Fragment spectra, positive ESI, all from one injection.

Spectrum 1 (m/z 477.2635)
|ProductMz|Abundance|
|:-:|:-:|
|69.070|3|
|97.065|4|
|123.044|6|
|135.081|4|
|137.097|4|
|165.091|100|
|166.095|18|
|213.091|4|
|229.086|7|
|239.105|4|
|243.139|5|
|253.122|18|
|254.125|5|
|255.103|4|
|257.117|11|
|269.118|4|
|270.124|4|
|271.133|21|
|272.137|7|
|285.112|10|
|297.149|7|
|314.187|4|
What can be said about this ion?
Low-mass fragments fit 123.044 C7H7O2+. Tentative formulas, best first: C22H41N2O7S+ (score 0.09, explains 96%). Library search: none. It comes off at 391 s.

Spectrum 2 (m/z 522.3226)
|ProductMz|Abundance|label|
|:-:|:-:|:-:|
|97.065|4||
|165.091|100|C10H13O2+|
|166.095|18||
|213.091|4||
|229.086|9|C14H13O3+|
|243.138|8|C16H19O2+|
|244.141|4||
|253.122|21|C17H17O2+|
|254.126|6||
|257.118|10|C16H17O3+|
|269.118|7|C17H17O3+|
|271.133|37|C17H19O3+|
|272.136|10||
|285.113|12|C17H17O4+|
|285.185|6|C19H25O2+|
|286.117|6||
|295.170|6|C20H23O2+|
|312.171|5||
|313.180|13|C20H25O3+|
|314.187|4||
|435.216|5|C27H31O5+ (C5H13N lost)|
|477.264|4||
Best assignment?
Tentative composition C32H44NO5+. A better scan would help confirm this. It comes off at 391 s.

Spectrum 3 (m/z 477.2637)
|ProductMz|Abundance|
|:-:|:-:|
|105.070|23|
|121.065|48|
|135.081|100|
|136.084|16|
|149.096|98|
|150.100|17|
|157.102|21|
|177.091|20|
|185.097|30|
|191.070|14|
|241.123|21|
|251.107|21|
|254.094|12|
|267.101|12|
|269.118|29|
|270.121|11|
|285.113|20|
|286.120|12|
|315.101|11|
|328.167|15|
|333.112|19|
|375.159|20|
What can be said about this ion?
Tentative formulas, best first: C30H37O5+ (score 0.87, explains 92%); C22H41N2O7S+ (score 0.08, explains 100%). Under C30H37O5+: fragments: 375.159 C24H23O4+, 333.112 C21H17O4+, 285.113 C17H17O4+, 269.118 C17H17O3+, 267.101 C17H15O3+, 251.107 C17H15O2+, 241.123 C16H17O2+, 191.070 C11H11O3+, 185.097 C13H13O+, 177.091 C11H13O2+, 157.102 C12H13+, 149.096 C10H13O+, 135.081 C9H11O+, 121.065 C8H9O+, 105.070 C8H9+. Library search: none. It comes off at 396 s.

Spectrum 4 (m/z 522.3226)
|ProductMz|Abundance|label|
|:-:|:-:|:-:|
|121.065|39|C8H9O+|
|135.081|94|C9H11O+|
|136.084|17||
|149.096|100|C10H13O+|
|150.100|18||
|157.101|13|C12H13+|
|177.091|20|C11H13O2+|
|185.096|26|C13H13O+|
|241.123|17|C16H17O2+|
|251.106|14||
|254.094|11|C16H14O3+•|
|267.100|11||
|269.117|37|C17H17O3+|
|285.112|19|C17H17O4+|
|286.117|12||
|287.125|12||
|311.165|13|C20H23O3+|
|327.159|11|C20H23O4+|
|328.167|13|C20H24O4+•|
|329.173|14||
|333.113|13||
|375.159|24||
Identity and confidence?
Tentative composition C32H44NO5+. It comes off at 397 s.

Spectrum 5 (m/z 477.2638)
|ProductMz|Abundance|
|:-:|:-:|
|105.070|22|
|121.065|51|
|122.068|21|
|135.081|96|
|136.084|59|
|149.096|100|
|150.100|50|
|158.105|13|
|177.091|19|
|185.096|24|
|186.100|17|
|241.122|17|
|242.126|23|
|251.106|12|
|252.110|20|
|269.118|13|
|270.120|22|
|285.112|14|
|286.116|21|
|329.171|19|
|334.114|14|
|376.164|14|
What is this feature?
Low-mass fragments fit 149.096 C10H13O+, 135.081 C9H11O+, 121.065 C8H9O+, 105.070 C8H9+. No confident formula. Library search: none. It comes off at 397 s.

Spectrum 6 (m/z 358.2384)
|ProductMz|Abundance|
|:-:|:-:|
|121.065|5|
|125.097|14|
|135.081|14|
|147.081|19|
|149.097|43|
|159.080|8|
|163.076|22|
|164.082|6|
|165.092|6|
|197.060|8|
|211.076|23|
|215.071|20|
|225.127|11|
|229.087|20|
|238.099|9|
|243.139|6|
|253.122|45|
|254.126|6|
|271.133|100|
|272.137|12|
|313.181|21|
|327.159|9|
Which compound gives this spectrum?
Losses from the precursor: C2H7N to 313.181. Tentative formulas, best first: C22H32NO3+ (score 0.55, explains 69%). Top candidate: [M+H]+ of C22H31NO3. Under C22H32NO3+: assigned ions: 313.181 C20H25O3+, 271.133 C17H19O3+, 243.139 C16H19O2+, 229.087 C14H13O3+, 225.127 C16H17O+, 215.071 C13H11O3+, 165.092 C10H13O2+, 163.076 C10H11O2+, 159.080 C11H11O+, 149.097 C10H13O+, 147.081 C10H11O+, 135.081 C9H11O+, 125.097 C8H13O+, 121.065 C8H9O+. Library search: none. It comes off at 399 s.

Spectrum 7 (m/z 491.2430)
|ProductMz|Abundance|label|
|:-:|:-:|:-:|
|71.050|4|C4H7O+|
|75.032|3||
|107.967|6||
|273.112|78|C16H17O4+|
|274.115|6||
|315.159|100|C19H23O4+|
|316.163|8||
|325.180|13|C21H25O3+|
|465.191|7||
|475.213|6|C29H31O6+ (CH4 lost)|
What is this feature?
Tentative composition C30H35O6+. A better scan would help confirm this. It comes off at 401 s.
Ranked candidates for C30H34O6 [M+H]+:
- 0.29 di-O-allylmangostin, C=CCOc1cc2oc3cc(OCC=C)c(OC)c(CC=C(C)C)c3c(=O)c2c(O)c1CC=C(C)C
- 0.71 something else

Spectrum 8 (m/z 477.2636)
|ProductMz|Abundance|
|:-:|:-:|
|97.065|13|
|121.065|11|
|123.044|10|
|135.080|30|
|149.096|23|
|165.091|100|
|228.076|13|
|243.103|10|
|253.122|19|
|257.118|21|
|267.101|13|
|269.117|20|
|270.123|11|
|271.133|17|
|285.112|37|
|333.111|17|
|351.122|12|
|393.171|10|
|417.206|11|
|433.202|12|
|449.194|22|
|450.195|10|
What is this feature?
Low-mass fragments fit 123.044 C7H7O2+, 121.065 C8H9O+, 97.065 C6H9O+. No confident formula. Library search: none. It comes off at 401 s.

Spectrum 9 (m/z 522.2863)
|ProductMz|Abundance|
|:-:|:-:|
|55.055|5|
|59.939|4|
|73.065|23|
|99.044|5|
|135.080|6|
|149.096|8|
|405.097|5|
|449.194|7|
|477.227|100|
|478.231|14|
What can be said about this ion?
Losses from the precursor: C2H7N to 477.227. Low-mass fragments fit 99.044 C5H7O2+, 73.065 C4H9O+. No confident formula. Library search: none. It comes off at 402 s.

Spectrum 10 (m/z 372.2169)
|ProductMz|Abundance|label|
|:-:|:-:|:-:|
|267.103|1||
|284.139|1||
|286.116|1||
|299.128|11|C18H19O4+ (C4H11N lost)|
|299.163|2||
|300.133|6||
|309.149|4||
|310.152|3||
|312.135|2||
|327.159|100|C20H23O4+ (C2H7N lost)|
|328.163|54||
|329.166|4||
What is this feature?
Tentative composition C22H30NO4+. It comes off at 403 s.

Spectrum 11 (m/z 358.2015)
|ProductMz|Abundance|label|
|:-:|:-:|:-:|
|72.889|1||
|93.121|1||
|149.096|3||
|215.072|3||
|244.889|2||
|291.867|1||
|299.129|15|C18H19O4+ (C3H9N lost)|
|299.160|3||
|309.148|5|C20H21O3+ (CH7NO lost)|
|312.135|3||
|312.167|3||
|327.160|100|C20H23O4+ (CH5N lost)|
|328.163|12||
|335.155|2||
Which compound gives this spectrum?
Tentative composition C21H28NO4+. It comes off at 403 s.

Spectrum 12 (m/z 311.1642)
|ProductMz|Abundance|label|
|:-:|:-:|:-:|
|149.096|10|C10H13O+|
|197.060|5|C13H9O2+|
|197.097|9|C14H13O+|
|215.071|8|C13H11O3+ (C7H12 lost)|
|223.112|36|C16H15O+ (C4H8O2 lost)|
|224.115|10||
|226.099|5||
|227.107|14|C15H15O2+ (C5H8O lost)|
|241.122|24|C16H17O2+ (C4H6O lost)|
|242.125|9||
|250.098|8||
|251.107|100|C17H15O2+ (C3H8O lost)|
|252.110|35||
|253.122|8|C17H17O2+ (C3H6O lost)|
|255.174|6|C18H23O+ (C2O2 lost)|
|265.158|6|C19H21O+ (CH2O2 lost)|
|269.118|9|C17H17O3+ (C3H6 lost)|
|283.134|5|C18H19O3+ (C2H4 lost)|
|283.170|7|C19H23O2+ (CO lost)|
|293.153|10|C20H21O2+ (H2O lost)|
|294.158|6||
|311.164|43|C20H23O3+ precursor|
Identity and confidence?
Ion C20H23O3+, likely [M+H]+ of C20H22O3; structure open. It comes off at 404 s.
Ranked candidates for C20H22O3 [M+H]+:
- 0.12 3,6-dihydroxy-1,1,10-trimethyl-7-propan-2-ylanthracen-2-one, Cc1c2c(cc3cc(C(C)C)c(O)cc13)C(C)(C)C(=O)C(O)=C2
- 0.03 CC(C)C1=CC2=CC=C3C(C)(C)C(=O)C=CC3(C)C2=C(O)C1=O (in silico)
- 0.85 something else

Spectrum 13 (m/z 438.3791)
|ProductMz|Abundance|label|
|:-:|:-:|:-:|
|57.070|1||
|89.060|100||
|90.063|3||
|107.070|1||
|117.154|1||
|133.086|73||
|134.089|2||
|151.097|6|C6H15O4+|
|168.824|1||
|177.113|7||
|195.124|6|C8H19O5+|
|223.033|1||
|239.149|13|C10H23O6+|
|370.835|1||
|380.303|1||
|394.035|1||
Which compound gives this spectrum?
Ion C23H52NO6+, likely [M+NH4]+ of C23H48O6; structure open. Class: Organooxygen compounds. It comes off at 404 s.
Ranked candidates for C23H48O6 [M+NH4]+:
- 0.13 2-[2-[2-[2-(2-tridecoxyethoxy)ethoxy]ethoxy]ethoxy]ethanol, CCCCCCCCCCCCCOCCOCCOCCOCCOCCO
- 0.08 CCCCCCCCCCCC(C)OCCOCCOCCOCCOCCO (in silico)
- 0.03 CCCCCCCC(CCCCC)OCCOCCOCCOCCOCCO
- 0.76 something else

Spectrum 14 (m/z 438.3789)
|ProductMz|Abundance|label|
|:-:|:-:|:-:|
|71.086|2||
|87.044|2||
|89.060|100||
|90.063|7||
|90.983|1||
|107.071|1||
|133.086|66||
|134.090|8||
|151.097|6|C6H15O4+|
|162.962|1||
|177.112|6||
|195.123|4||
|239.149|15|C10H23O6+|
|240.153|2||
|420.876|1||
Identity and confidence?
Ion C23H52NO6+, likely [M+NH4]+ of C23H48O6; structure open. It comes off at 406 s.
Ranked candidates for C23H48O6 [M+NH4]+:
- 0.13 2-[2-[2-[2-(2-tridecoxyethoxy)ethoxy]ethoxy]ethoxy]ethanol, CCCCCCCCCCCCCOCCOCCOCCOCCOCCO
- 0.08 CCCCCCCCCCCC(C)OCCOCCOCCOCCOCCO (in silico)
- 0.03 CCCCCCCC(CCCCC)OCCOCCOCCOCCOCCO
- 0.76 something else

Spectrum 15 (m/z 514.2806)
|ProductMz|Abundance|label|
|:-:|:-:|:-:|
|71.032|2||
|72.994|2||
|95.038|2||
|177.091|91|C11H13O2+|
|178.094|5||
|191.107|12|C12H15O2+|
|193.086|6|C11H13O3+|
|201.005|2||
|219.104|21|C16H13N+•|
|219.138|100|C14H19O2+|
|220.141|6||
|247.097|8|C14H15O4+|
|247.133|71|C15H19O3+|
|248.136|7||
|261.109|3||
|261.148|6|C16H21O3+|
|275.954|2||
|289.144|30|C17H21O4+|
Annotation?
Tentative composition C29H40NO7+. It comes off at 406 s.

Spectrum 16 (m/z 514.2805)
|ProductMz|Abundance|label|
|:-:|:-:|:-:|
|70.081|1||
|71.050|2||
|177.091|90|C11H13O2+|
|178.094|17||
|191.107|14|C12H15O2+|
|192.111|3||
|193.086|6|C11H13O3+|
|201.219|1||
|219.104|16|C16H13N+•|
|219.138|100|C14H19O2+|
|220.106|5||
|220.141|28||
|247.097|7|C14H15O4+|
|247.133|64|C15H19O3+|
|248.136|18||
|249.140|2||
|261.113|2||
|261.149|6|C16H21O3+|
|262.153|2||
|289.143|27|C17H21O4+|
|290.148|10||
|379.727|1||
Annotation?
[M+NH4]+ of C29H36O7; probably C=C(C)C(=O)OCCOCCOc1ccc(C(C)(C)c2ccc(OCCOC(=O)C(=C)C)cc2)cc1 or a near isomer. A better scan would help confirm this. It comes off at 406 s.
Ranked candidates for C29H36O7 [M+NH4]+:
- 0.36 C=C(C)C(=O)OCCOCCOc1ccc(C(C)(C)c2ccc(OCCOC(=O)C(=C)C)cc2)cc1
- 0.64 something else

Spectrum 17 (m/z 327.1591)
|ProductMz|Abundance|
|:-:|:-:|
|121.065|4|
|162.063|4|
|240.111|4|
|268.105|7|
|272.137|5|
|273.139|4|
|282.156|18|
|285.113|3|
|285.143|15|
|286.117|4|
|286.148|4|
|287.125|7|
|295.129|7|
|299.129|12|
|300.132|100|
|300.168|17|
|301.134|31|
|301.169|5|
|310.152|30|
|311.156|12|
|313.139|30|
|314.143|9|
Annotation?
Likely metal adduct ion. It comes off at 406 s.

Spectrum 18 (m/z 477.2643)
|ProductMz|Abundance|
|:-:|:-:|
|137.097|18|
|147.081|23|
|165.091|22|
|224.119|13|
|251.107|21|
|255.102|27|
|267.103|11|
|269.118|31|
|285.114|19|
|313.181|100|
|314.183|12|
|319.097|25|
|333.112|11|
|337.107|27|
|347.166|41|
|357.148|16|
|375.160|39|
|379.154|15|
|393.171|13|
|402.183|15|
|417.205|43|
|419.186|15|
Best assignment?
Low-mass fragments fit 137.097 C9H13O+. No confident formula. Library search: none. It comes off at 407 s.

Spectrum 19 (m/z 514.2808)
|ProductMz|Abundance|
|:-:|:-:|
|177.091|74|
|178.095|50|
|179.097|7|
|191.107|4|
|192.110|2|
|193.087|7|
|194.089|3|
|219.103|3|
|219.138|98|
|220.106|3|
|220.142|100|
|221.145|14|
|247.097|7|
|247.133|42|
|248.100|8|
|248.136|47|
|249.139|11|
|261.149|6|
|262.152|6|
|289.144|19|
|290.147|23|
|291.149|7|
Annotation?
Composition C29H40NO7+; not identified further. A better scan would help confirm this. Some main peaks are unassigned, so the spectrum may be mixed. It comes off at 407 s.

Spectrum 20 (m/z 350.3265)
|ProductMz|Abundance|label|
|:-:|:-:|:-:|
|71.086|3||
|89.060|100||
|107.070|3||
|133.086|17||
|151.097|79|C6H15O4+|
|152.099|3||
|196.028|2||
Best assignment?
[M+NH4]+ of C19H40O4; a weak lead is 2-[2-(2-tridecoxyethoxy)ethoxy]ethanol, CCCCCCCCCCCCCOCCOCCOCCO or something close to it. Class: Organooxygen compounds. It comes off at 408 s.
Ranked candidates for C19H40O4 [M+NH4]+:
- 0.50 2-[2-(2-tridecoxyethoxy)ethoxy]ethanol, CCCCCCCCCCCCCOCCOCCOCCO
- 0.09 2-[2-(2-tridecan-2-yloxyethoxy)ethoxy]ethanol, CCCCCCCCCCCC(C)OCCOCCOCCO
- 0.41 something else

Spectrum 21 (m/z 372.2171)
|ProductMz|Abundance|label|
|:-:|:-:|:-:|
|86.012|2||
|132.090|2||
|168.092|2||
|299.130|11||
|299.160|3||
|300.132|4||
|309.149|7|C20H21O3+ (C2H9NO lost)|
|310.152|2||
|312.137|2||
|327.159|100|C20H23O4+ (C2H7N lost)|
|328.163|50||
|329.164|6||
What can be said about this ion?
Tentative composition C22H30NO4+. It comes off at 409 s.

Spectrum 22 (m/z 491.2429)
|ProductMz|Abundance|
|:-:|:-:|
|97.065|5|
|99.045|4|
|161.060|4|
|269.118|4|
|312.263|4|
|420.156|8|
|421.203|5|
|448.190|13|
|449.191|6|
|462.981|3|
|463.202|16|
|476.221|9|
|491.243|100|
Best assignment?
Low-mass fragments fit 99.045 C5H7O2+, 97.065 C6H9O+. No confident formula. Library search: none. It comes off at 413 s.

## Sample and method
Species: Homo sapiens
MS platform: Q Exactive
Sample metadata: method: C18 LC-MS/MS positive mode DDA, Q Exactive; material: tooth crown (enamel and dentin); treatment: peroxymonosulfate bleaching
Study: phase 3 300 human teeth samples
Keywords: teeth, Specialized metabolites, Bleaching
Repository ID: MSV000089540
